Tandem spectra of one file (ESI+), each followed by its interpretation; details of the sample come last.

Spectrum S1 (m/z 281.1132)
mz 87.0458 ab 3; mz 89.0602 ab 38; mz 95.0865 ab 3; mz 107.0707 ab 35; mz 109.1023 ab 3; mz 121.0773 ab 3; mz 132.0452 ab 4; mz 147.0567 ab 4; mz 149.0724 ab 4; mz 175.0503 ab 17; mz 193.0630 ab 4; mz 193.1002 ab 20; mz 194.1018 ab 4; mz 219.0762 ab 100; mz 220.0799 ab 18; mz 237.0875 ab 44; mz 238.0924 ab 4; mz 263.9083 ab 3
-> Ion formula probably C13H17N2O5+. A better scan would help confirm this. (p = 0.71). Eluted at 1.2 min.
Ranked candidates for C13H18N2O6 [M+H-H2O]+: 0.16 Cc1ccc(NC(=O)OCCO)cc1NC(=O)OCCO; 0.84 something else

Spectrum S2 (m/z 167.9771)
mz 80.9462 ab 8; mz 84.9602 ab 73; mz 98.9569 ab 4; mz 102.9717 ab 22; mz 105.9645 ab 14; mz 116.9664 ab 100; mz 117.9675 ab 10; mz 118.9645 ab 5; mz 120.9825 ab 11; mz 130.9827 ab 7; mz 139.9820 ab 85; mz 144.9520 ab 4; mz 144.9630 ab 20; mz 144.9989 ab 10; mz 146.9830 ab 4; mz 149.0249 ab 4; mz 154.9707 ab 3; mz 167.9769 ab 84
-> Reads as inorganic or metal-containing ion. (p = 0.80). Eluted at 1.2 min.

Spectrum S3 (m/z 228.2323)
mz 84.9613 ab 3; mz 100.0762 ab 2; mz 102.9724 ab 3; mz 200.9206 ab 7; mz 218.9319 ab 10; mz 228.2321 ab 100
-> Ion formula probably C14H30NO+. A better scan would help confirm this. Eluted at 1.2 min.

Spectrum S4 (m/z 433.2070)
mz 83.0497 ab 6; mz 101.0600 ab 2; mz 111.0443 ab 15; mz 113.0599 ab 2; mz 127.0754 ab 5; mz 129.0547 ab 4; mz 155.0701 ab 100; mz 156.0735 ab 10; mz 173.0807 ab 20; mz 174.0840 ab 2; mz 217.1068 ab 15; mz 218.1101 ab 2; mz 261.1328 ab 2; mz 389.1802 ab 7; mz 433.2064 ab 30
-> [M+H]+ of C20H32O10; best candidate, uncertain: 1,4,7,14,17,20-hexaoxacyclohexacosane-8,13,21,26-tetrone, O=C1CCCCC(=O)OCCOCCOC(=O)CCCCC(=O)OCCOCCO1. Class: Carboxylic acids and derivatives. (p = 0.67). Eluted at 1.1 min.
Ranked candidates for C20H32O10 [M+H]+: 0.67 1,4,7,14,17,20-hexaoxacyclohexacosane-8,13,21,26-tetrone, O=C1CCCCC(=O)OCCOCCOC(=O)CCCCC(=O)OCCOCCO1; 0.33 something else

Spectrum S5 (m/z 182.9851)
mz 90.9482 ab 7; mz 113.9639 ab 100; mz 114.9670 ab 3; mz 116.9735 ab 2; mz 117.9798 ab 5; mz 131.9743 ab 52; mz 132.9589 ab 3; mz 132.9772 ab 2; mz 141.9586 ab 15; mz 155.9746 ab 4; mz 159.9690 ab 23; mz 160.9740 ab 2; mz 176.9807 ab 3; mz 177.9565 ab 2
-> Reads as inorganic or metal-containing ion. (p = 0.80). Eluted at 1.2 min.

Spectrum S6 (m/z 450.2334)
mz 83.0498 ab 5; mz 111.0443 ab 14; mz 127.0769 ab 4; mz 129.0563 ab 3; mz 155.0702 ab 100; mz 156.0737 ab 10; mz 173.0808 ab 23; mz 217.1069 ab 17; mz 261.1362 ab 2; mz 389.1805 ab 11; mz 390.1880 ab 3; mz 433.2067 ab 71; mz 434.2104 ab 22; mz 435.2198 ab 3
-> Losses from the precursor: NH3 to 433.2067. [M+NH4]+ of C20H32O10, probably 1,4,7,14,17,20-hexaoxacyclohexacosane-8,13,21,26-tetrone, O=C1CCCCC(=O)OCCOCCOC(=O)CCCCC(=O)OCCOCCO1. Class: Carboxylic acids and derivatives. (p = 0.74). Eluted at 1.2 min.
Ranked candidates for C20H32O10 [M+NH4]+: 0.74 1,4,7,14,17,20-hexaoxacyclohexacosane-8,13,21,26-tetrone, O=C1CCCCC(=O)OCCOCCOC(=O)CCCCC(=O)OCCOCCO1; 0.26 something else

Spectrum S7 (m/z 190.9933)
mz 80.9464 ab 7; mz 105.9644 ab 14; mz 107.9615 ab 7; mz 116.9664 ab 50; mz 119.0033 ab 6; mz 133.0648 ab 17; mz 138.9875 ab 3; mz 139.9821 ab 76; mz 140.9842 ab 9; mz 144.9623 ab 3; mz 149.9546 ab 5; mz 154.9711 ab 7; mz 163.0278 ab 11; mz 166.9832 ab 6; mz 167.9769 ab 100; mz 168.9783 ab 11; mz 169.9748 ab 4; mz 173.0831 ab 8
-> Reads as inorganic or metal-containing ion. (p = 0.80). Eluted at 1.2 min.

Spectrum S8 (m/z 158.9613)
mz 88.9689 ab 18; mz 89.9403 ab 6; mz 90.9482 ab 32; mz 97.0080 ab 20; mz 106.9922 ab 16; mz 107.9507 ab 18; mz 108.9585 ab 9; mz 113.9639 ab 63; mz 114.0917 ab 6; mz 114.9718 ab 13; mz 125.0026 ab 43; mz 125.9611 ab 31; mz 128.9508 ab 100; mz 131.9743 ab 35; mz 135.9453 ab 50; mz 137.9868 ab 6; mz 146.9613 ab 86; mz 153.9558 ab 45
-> Reads as inorganic or metal-containing ion. (p = 0.80). Eluted at 1.2 min.

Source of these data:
Acquired on: Q Exactive
Preparation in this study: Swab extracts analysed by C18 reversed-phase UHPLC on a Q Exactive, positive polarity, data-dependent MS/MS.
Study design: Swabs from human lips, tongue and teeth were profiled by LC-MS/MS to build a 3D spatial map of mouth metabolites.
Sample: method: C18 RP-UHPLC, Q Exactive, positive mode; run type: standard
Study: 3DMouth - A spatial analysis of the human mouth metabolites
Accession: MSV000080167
